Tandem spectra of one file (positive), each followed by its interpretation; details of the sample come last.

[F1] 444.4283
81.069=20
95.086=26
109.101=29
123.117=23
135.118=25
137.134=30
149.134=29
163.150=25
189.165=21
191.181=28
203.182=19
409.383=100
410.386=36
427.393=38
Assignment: Low-mass fragments fit 163.150 C12H19+, 149.134 C11H17+, 137.134 C10H17+, 135.118 C10H15+, 123.117 C9H15+. Observed at 16.1 min.

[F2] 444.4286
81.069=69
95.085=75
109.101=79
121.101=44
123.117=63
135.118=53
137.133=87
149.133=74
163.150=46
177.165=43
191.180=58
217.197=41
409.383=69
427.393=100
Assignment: Low-mass fragments fit 149.133 C11H17+, 137.133 C10H17+, 135.118 C10H15+, 123.117 C9H15+. Observed at 15.9 min.

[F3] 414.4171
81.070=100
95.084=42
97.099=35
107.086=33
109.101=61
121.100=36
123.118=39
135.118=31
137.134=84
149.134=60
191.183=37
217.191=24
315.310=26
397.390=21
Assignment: Losses from the precursor: NH3 to 397.390. Low-mass fragments fit 149.134 C11H17+, 137.134 C10H17+, 135.118 C10H15+, 123.118 C9H15+, 107.086 C8H11+. Observed at 16.0 min.

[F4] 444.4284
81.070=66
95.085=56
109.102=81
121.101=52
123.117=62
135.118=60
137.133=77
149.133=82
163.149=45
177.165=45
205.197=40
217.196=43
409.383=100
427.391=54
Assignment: Low-mass fragments fit 163.149 C12H19+, 149.133 C11H17+, 137.133 C10H17+, 135.118 C10H15+, 123.117 C9H15+, 121.101 C9H13+, 109.102 C8H13+. Observed at 16.0 min.

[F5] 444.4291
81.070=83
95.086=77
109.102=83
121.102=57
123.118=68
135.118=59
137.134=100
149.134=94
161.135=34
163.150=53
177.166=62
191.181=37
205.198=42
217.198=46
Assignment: Low-mass fragments fit 137.134 C10H17+, 135.118 C10H15+, 123.118 C9H15+, 121.102 C9H13+, 109.102 C8H13+. Observed at 16.0 min.

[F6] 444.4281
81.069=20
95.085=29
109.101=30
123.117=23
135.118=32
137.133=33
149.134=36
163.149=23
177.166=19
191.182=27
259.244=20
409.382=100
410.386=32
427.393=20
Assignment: Low-mass fragments fit 163.149 C12H19+, 149.134 C11H17+, 137.133 C10H17+, 135.118 C10H15+, 123.117 C9H15+. Observed at 16.1 min.

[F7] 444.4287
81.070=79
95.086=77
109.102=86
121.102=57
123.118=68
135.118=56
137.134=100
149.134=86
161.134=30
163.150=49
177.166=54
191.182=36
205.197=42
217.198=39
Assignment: Low-mass fragments fit 149.134 C11H17+, 137.134 C10H17+, 135.118 C10H15+, 123.118 C9H15+, 121.102 C9H13+, 109.102 C8H13+. Observed at 16.0 min.

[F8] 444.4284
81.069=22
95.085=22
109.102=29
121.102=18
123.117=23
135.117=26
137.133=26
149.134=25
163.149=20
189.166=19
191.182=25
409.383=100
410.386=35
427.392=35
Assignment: Low-mass fragments fit 163.149 C12H19+, 149.134 C11H17+, 137.133 C10H17+, 135.117 C10H15+, 123.117 C9H15+, 121.102 C9H13+, 109.102 C8H13+. Observed at 16.1 min.

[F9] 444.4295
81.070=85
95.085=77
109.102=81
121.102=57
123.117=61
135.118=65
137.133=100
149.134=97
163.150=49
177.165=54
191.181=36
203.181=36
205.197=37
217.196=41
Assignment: Low-mass fragments fit 163.150 C12H19+, 149.134 C11H17+, 137.133 C10H17+, 135.118 C10H15+, 123.117 C9H15+, 121.102 C9H13+, 109.102 C8H13+. Formula candidates: C29H54N3+ 0.17. Observed at 16.0 min.

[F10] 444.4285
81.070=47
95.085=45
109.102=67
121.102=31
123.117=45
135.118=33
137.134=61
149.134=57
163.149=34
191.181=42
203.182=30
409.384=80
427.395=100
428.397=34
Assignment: Low-mass fragments fit 163.149 C12H19+, 149.134 C11H17+, 137.134 C10H17+, 135.118 C10H15+, 123.117 C9H15+, 121.102 C9H13+, 109.102 C8H13+. Observed at 15.8 min.

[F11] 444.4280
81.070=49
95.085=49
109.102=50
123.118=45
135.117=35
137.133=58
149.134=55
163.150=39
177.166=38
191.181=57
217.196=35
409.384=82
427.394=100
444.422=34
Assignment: Low-mass fragments fit 163.150 C12H19+, 137.133 C10H17+, 123.118 C9H15+, 109.102 C8H13+. Observed at 15.8 min.

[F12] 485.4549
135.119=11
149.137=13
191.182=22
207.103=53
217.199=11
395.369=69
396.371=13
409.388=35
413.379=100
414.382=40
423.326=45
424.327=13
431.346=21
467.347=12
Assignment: No confident match or formula. Observed at 15.9 min.

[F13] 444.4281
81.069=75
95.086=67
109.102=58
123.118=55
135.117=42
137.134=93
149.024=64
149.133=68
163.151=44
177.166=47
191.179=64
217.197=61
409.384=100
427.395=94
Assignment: Low-mass fragments fit 149.133 C11H17+, 137.134 C10H17+, 123.118 C9H15+, 109.102 C8H13+, 95.086 C7H11+. Observed at 15.8 min.

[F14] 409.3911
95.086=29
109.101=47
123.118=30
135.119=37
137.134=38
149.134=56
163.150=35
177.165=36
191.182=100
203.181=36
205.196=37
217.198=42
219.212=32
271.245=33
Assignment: Low-mass fragments fit 137.134 C10H17+, 123.118 C9H15+, 95.086 C7H11+. Observed at 15.9 min.

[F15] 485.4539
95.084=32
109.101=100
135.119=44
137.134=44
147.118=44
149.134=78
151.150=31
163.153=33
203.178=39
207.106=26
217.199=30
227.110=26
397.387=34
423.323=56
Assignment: Low-mass fragments fit 149.134 C11H17+, 137.134 C10H17+. Observed at 16.0 min.

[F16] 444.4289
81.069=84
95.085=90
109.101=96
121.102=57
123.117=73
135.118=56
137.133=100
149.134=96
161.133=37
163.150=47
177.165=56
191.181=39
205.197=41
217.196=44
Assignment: Low-mass fragments fit 163.150 C12H19+, 149.134 C11H17+, 137.133 C10H17+, 135.118 C10H15+, 123.117 C9H15+, 121.102 C9H13+. Observed at 15.9 min.

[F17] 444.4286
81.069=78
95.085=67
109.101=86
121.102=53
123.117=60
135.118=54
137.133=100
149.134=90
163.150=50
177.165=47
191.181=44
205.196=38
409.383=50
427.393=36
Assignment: Low-mass fragments fit 163.150 C12H19+, 149.134 C11H17+, 137.133 C10H17+, 135.118 C10H15+, 123.117 C9H15+, 121.102 C9H13+. Observed at 16.0 min.

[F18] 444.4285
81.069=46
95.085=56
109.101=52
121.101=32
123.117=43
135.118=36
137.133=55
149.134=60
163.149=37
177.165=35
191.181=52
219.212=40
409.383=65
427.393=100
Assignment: Low-mass fragments fit 163.149 C12H19+, 149.134 C11H17+, 137.133 C10H17+, 135.118 C10H15+, 123.117 C9H15+. Observed at 15.9 min.

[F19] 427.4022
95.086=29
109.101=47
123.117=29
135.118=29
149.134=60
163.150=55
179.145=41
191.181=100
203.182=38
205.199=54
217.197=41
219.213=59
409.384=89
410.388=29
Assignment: Low-mass fragments fit 163.150 C12H19+, 149.134 C11H17+, 135.118 C10H15+, 123.117 C9H15+, 95.086 C7H11+. Observed at 15.9 min.

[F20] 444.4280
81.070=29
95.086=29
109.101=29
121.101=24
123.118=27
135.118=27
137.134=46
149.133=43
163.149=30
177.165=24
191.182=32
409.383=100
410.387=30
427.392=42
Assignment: Low-mass fragments fit 163.149 C12H19+, 149.133 C11H17+, 137.134 C10H17+, 135.118 C10H15+, 123.118 C9H15+, 121.101 C9H13+. Observed at 16.0 min.

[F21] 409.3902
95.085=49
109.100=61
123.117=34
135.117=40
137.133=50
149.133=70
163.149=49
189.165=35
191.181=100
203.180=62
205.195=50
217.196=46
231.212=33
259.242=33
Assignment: Low-mass fragments fit 163.149 C12H19+, 149.133 C11H17+, 137.133 C10H17+, 135.117 C10H15+. Observed at 16.2 min.

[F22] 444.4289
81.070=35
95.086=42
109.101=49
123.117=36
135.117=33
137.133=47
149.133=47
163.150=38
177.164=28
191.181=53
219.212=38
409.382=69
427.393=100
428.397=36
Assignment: Low-mass fragments fit 163.150 C12H19+, 149.133 C11H17+, 137.133 C10H17+, 135.117 C10H15+, 123.117 C9H15+, 109.101 C8H13+. Observed at 15.9 min.

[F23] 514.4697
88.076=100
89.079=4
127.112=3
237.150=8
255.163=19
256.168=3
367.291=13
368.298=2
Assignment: Low-mass fragments fit 88.076 C4H10NO+. Formula candidates: C33H60N3O+ 0.20. Observed at 16.0 min.

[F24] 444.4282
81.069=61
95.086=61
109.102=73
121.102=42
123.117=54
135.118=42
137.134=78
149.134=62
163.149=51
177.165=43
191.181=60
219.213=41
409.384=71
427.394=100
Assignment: Low-mass fragments fit 163.149 C12H19+, 137.134 C10H17+, 135.118 C10H15+, 123.117 C9H15+, 121.102 C9H13+, 109.102 C8H13+. Observed at 15.9 min.

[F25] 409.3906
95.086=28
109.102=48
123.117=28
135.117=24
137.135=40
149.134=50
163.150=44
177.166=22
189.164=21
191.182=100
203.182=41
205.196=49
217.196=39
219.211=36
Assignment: Low-mass fragments fit 163.150 C12H19+, 135.117 C10H15+, 123.117 C9H15+, 109.102 C8H13+, 95.086 C7H11+. Observed at 15.8 min.

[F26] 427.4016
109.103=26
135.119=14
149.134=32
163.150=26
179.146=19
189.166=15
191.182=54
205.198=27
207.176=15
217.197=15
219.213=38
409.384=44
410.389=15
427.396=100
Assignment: Low-mass fragments fit 149.134 C11H17+, 109.103 C8H13+. Observed at 15.8 min.

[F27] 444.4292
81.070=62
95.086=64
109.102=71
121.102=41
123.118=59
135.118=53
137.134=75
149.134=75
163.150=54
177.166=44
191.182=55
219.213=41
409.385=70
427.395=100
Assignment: Low-mass fragments fit 163.150 C12H19+, 137.134 C10H17+, 135.118 C10H15+, 123.118 C9H15+, 121.102 C9H13+, 109.102 C8H13+. Observed at 15.9 min.

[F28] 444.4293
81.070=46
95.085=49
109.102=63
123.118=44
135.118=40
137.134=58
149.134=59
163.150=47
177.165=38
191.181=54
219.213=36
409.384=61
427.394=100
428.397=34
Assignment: Low-mass fragments fit 137.134 C10H17+, 135.118 C10H15+, 123.118 C9H15+, 109.102 C8H13+. Observed at 15.9 min.

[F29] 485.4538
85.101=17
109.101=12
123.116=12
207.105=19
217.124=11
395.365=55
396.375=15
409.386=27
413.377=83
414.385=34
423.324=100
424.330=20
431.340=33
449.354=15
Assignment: Low-mass fragments fit 85.101 C6H13+. Observed at 15.9 min.

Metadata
Sample origin: Euphorbia amygdaloides
MS platform: Maxis II q-TOF
Study design: Untargeted LC-MS/MS profiling of various Euphorbia species and plant parts (stems, trunks, pools) with QC and solvent blank runs. The design compares species, with no intervention.
Preparation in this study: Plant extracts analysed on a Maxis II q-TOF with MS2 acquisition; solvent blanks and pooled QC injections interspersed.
Material: stem
Data set: Various plant parts
